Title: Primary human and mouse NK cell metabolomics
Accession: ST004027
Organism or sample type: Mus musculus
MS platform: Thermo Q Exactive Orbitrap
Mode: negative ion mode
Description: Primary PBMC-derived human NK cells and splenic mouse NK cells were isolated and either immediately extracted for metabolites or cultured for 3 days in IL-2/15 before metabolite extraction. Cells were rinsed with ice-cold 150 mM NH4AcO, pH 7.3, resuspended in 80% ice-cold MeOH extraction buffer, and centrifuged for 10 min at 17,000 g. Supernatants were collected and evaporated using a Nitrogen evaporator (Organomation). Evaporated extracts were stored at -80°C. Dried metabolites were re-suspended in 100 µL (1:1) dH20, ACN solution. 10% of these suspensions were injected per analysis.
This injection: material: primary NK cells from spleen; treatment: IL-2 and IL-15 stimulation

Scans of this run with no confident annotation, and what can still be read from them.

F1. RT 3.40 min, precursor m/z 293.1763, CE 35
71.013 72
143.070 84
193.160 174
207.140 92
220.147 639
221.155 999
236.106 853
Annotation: Fragment formulas: 221.155 C14H21O2-, 207.140 C13H19O2-, 193.160 C13H21O-, 143.070 C7H11O3-. [M-H]- of C17H26O4; a weak lead is CC(C)(C)C1=CC(O)(CCC(=O)O)C=C(C(C)(C)C)C1=O or something close to it.
Structure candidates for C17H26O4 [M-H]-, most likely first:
  CC(C)(C)C1=CC(O)(CCC(=O)O)C=C(C(C)(C)C)C1=O 0.34
  2-(3,5-ditert-butyl-4-hydroxyphenoxy)propanoic acid, CC(Oc1cc(C(C)(C)C)c(O)c(C(C)(C)C)c1)C(=O)O 0.10
  none of these 0.56

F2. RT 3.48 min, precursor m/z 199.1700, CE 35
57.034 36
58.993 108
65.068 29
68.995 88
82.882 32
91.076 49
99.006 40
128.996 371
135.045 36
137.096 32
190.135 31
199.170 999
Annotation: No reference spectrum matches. No formula scored well. Fragments with one fitting formula: 91.076 C4H11O2-, 57.034 C3H5O-. The spectrum may be mixed.

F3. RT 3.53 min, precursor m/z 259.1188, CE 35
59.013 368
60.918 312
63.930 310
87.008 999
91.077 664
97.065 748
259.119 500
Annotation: Best ion formula, uncertain: C12H19O6-. The call may need more than this one scan.

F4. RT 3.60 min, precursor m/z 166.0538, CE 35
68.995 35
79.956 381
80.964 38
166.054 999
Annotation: Likely inorganic or metal-containing ion. This scan alone may not settle the call.

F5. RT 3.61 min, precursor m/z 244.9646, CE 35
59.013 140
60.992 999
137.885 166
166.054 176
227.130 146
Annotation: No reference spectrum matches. Ranked ion formulas (unconfirmed): C4H7O8P2- (53% of fragment height).

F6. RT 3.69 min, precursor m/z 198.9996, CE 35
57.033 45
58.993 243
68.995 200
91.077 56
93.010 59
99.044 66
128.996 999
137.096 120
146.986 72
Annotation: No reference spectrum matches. Ranked ion formulas (unconfirmed): C4H8O7P- (42% of fragment height). The spectrum may be mixed.

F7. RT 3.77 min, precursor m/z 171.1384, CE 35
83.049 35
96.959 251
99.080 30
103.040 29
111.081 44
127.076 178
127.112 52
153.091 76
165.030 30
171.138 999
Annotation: Assigned ions: 127.112 C8H15O-, 127.076 C7H11O2-, 111.081 C7H11O-, 99.080 C6H11O-, 83.049 C5H7O-. Best ion formula, uncertain: C10H19O2-. The spectrum may be mixed.

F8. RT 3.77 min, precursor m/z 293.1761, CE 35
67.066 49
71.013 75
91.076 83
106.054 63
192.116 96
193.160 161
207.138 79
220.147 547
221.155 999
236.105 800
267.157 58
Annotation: Fragments: 221.155 C14H21O2-, 193.160 C13H21O-. [M-H]- of C17H26O4; a weak lead is CC(C)(C)C1=CC(O)(CCC(=O)O)C=C(C(C)(C)C)C1=O or something close to it.
Structure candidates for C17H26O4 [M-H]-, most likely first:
  CC(C)(C)C1=CC(O)(CCC(=O)O)C=C(C(C)(C)C)C1=O 0.34
  2-(3,5-ditert-butyl-4-hydroxyphenoxy)propanoic acid, CC(Oc1cc(C(C)(C)C)c(O)c(C(C)(C)C)c1)C(=O)O 0.10
  none of these 0.56

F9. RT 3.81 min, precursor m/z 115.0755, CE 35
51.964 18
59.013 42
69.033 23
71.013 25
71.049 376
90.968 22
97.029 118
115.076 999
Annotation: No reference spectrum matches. No formula scored well. Precursor loses C4H8 to 59.013. Fragments with one fitting formula: 71.013 C3H3O2-, 59.013 C2H3O2-.

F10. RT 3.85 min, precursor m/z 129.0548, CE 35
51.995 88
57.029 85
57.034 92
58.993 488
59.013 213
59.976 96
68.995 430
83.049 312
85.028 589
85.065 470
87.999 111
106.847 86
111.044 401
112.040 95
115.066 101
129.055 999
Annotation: Best ion formula, uncertain: C6H9O3-. The spectrum may be mixed.

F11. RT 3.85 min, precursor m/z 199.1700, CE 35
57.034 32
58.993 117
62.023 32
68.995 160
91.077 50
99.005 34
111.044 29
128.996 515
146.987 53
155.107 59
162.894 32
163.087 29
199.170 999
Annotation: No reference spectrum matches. No formula scored well. Fragments with one fitting formula: 91.077 C4H11O2-, 57.034 C3H5O-. The spectrum may be mixed.

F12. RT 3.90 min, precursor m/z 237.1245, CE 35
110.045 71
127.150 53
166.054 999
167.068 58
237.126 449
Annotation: Best ion formula, uncertain: C12H17N2O3-.

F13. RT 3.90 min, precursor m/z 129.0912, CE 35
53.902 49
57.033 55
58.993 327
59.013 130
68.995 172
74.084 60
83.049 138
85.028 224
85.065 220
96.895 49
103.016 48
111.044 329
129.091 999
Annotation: Likely formula C7H14O2 ([M-H]-, ion C7H13O2-). The spectrum may be mixed.

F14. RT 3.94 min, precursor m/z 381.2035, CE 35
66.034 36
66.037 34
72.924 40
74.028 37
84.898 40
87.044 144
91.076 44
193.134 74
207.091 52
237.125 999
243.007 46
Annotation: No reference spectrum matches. Ranked ion formulas (unconfirmed): C19H29N2O6- (70% of fragment height). Fragments with one fitting formula: 87.044 C4H7O2-.

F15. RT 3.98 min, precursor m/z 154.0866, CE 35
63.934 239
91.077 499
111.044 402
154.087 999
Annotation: Best ion formula, uncertain: C8H12NO2-.

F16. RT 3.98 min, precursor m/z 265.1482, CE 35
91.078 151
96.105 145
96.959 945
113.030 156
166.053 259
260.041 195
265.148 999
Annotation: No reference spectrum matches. Ranked ion formulas (unconfirmed): C12H25O4S- (44% of fragment height). Fragments with one fitting formula: 91.078 C4H11O2-.
